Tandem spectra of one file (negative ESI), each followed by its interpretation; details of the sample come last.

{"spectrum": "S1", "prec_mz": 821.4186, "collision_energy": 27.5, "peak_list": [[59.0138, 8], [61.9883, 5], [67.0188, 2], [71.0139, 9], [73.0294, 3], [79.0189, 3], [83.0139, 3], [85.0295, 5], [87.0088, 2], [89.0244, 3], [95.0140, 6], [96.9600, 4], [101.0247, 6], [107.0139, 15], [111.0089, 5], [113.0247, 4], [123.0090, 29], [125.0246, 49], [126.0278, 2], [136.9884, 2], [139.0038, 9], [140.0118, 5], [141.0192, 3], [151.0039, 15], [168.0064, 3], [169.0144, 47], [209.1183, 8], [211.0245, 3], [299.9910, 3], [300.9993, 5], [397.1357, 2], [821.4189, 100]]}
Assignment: Fragments with one fitting formula: 125.0246 C6H5O3-, 113.0247 C5H5O3-, 111.0089 C5H3O3-, 101.0247 C4H5O3-, 95.0140 C5H3O2-, 89.0244 C3H5O3-, 85.0295 C4H5O2-, 83.0139 C4H3O2-, 79.0189 C5H3O-, 73.0294 C3H5O2-, 71.0139 C3H3O2-, 59.0138 C2H3O2-.

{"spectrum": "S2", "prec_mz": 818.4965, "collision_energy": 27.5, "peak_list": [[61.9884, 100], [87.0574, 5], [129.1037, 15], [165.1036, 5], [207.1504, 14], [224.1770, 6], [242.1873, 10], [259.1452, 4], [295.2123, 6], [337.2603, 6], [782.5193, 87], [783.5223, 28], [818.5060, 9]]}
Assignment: Fragments with one fitting formula: 165.1036 C9H13N2O-, 129.1037 C6H13N2O-.

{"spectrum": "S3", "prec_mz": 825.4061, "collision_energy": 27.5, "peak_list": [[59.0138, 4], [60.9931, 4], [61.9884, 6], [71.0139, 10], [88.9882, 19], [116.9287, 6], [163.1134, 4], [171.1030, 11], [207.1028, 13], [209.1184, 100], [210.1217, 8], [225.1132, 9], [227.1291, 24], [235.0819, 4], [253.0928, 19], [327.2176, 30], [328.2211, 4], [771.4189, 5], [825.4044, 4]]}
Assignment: Fragments with one fitting formula: 171.1030 C9H15O3-, 71.0139 C3H3O2-.

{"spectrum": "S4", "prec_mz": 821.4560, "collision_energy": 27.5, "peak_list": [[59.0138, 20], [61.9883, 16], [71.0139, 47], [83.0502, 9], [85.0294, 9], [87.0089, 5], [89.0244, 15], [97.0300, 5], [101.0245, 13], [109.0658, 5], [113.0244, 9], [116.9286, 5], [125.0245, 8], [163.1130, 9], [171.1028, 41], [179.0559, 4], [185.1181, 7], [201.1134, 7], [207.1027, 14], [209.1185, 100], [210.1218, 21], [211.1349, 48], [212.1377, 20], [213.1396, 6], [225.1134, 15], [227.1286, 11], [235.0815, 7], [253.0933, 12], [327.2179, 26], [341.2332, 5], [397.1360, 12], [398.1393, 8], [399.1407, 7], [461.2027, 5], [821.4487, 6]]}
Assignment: Fragments with one fitting formula: 171.1028 C9H15O3-, 163.1130 C11H15O-, 125.0245 C6H5O3-, 113.0244 C5H5O3-, 101.0245 C4H5O3-, 89.0244 C3H5O3-, 85.0294 C4H5O2-, 83.0502 C5H7O-, 71.0139 C3H3O2-, 59.0138 C2H3O2-.

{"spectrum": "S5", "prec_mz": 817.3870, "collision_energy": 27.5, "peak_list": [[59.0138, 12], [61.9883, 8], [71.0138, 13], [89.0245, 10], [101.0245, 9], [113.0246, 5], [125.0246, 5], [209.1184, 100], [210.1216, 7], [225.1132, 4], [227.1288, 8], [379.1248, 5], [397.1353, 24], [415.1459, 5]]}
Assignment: Fragments with one fitting formula: 101.0245 C4H5O3-, 89.0245 C3H5O3-, 71.0138 C3H3O2-, 59.0138 C2H3O2-.

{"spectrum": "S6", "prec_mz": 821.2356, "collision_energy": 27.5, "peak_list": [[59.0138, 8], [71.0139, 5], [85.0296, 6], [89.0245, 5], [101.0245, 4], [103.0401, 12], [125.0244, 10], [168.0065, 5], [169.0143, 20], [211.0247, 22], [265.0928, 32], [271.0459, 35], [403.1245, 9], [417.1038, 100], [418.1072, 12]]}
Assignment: Fragments with one fitting formula: 169.0143 C7H5O5-, 125.0244 C6H5O3-, 103.0401 C4H7O3-, 85.0296 C4H5O2-, 59.0138 C2H3O2-.

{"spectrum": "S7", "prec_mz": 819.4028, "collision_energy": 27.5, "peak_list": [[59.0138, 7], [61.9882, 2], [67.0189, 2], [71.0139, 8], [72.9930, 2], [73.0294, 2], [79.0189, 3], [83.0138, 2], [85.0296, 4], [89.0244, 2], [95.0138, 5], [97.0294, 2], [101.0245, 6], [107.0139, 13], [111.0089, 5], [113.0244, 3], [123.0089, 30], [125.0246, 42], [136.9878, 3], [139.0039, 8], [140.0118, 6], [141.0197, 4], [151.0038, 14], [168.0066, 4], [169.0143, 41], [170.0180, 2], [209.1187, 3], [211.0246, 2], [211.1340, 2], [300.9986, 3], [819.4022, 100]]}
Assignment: Fragments with one fitting formula: 141.0197 C6H5O4-, 125.0246 C6H5O3-, 113.0244 C5H5O3-, 111.0089 C5H3O3-, 101.0245 C4H5O3-, 95.0138 C5H3O2-, 89.0244 C3H5O3-, 85.0296 C4H5O2-, 83.0138 C4H3O2-, 79.0189 C5H3O-, 73.0294 C3H5O2-, 71.0139 C3H3O2-, 67.0189 C4H3O-, 59.0138 C2H3O2-.

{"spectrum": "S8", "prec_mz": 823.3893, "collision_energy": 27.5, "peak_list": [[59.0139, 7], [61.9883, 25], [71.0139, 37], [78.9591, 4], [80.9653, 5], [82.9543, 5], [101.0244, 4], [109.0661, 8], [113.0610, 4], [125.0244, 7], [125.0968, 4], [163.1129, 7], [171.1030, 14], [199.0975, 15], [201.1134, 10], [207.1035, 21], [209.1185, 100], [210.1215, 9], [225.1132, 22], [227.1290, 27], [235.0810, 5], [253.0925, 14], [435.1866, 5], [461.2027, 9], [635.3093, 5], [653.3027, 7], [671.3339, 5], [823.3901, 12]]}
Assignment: Fragments with one fitting formula: 171.1030 C9H15O3-, 163.1129 C11H15O-, 125.0244 C6H5O3-, 109.0661 C7H9O-, 71.0139 C3H3O2-, 59.0139 C2H3O2-.

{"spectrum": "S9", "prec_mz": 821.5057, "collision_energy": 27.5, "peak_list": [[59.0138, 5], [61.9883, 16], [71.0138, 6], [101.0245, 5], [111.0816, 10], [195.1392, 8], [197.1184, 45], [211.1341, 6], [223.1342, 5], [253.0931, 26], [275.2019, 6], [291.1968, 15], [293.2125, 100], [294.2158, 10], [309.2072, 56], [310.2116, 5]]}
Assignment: Fragments with one fitting formula: 111.0816 C7H11O-, 71.0138 C3H3O2-.

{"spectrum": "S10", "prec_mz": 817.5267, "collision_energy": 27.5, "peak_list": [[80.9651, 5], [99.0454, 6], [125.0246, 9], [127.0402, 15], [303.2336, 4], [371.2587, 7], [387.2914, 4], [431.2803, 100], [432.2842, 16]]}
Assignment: Fragments with one fitting formula: 127.0402 C6H7O3-, 125.0246 C6H5O3-, 99.0454 C5H7O2-.

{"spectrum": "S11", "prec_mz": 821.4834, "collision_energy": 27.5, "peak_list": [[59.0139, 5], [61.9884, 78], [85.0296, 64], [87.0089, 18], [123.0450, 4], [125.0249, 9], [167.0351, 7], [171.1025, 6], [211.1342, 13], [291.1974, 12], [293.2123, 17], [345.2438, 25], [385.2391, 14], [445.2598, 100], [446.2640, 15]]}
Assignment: Fragments with one fitting formula: 171.1025 C9H15O3-, 125.0249 C6H5O3-, 87.0089 C3H3O3-, 85.0296 C4H5O2-, 59.0139 C2H3O2-.

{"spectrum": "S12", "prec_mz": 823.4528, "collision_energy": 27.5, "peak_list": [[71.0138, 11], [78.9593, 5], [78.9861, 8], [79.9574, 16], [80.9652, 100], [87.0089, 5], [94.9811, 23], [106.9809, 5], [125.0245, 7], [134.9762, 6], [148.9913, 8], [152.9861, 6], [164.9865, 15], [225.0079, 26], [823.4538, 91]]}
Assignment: Fragments with one fitting formula: 125.0245 C6H5O3-, 71.0138 C3H3O2-.

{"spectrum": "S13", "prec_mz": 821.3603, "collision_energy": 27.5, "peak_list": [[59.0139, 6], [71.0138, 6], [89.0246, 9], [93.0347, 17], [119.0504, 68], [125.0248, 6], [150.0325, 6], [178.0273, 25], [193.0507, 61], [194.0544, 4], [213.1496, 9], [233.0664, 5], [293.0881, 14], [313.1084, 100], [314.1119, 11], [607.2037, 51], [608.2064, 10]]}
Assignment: Fragments with one fitting formula: 125.0248 C6H5O3-, 93.0347 C6H5O-, 89.0246 C3H5O3-, 71.0138 C3H3O2-, 59.0139 C2H3O2-.

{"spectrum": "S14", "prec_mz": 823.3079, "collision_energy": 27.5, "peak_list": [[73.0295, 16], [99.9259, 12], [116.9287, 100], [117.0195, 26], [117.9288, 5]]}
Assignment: Fragments with one fitting formula: 117.0195 C4H5O4-, 73.0295 C3H5O2-.

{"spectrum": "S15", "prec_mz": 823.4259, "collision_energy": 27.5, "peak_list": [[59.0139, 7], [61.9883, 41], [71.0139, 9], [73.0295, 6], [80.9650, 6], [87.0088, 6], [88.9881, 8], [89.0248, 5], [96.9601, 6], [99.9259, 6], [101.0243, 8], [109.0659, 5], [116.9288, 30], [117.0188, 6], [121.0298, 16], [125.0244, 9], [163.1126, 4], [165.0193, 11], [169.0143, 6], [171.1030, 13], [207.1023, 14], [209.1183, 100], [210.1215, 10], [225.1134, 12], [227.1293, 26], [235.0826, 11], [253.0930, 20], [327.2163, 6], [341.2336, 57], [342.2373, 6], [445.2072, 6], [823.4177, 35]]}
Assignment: Fragments with one fitting formula: 171.1030 C9H15O3-, 165.0193 C8H5O4-, 125.0244 C6H5O3-, 101.0243 C4H5O3-, 89.0248 C3H5O3-, 87.0088 C3H3O3-, 73.0295 C3H5O2-, 71.0139 C3H3O2-, 59.0139 C2H3O2-.

{"spectrum": "S16", "prec_mz": 821.1791, "collision_energy": 27.5, "peak_list": [[110.0011, 5], [139.0039, 7], [165.9908, 6], [178.9986, 5], [270.0175, 6], [271.0246, 17], [287.0199, 20], [316.0226, 61, "C15H8O8-•"], [317.0290, 14], [449.0728, 100, "C20H17O12-"], [450.0751, 12]]}
Assignment: Best ion formula, uncertain: C36H37O22-.

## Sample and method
Organism listed for the study: Syzygium hancei
Acquired on: Q Exactive
Study: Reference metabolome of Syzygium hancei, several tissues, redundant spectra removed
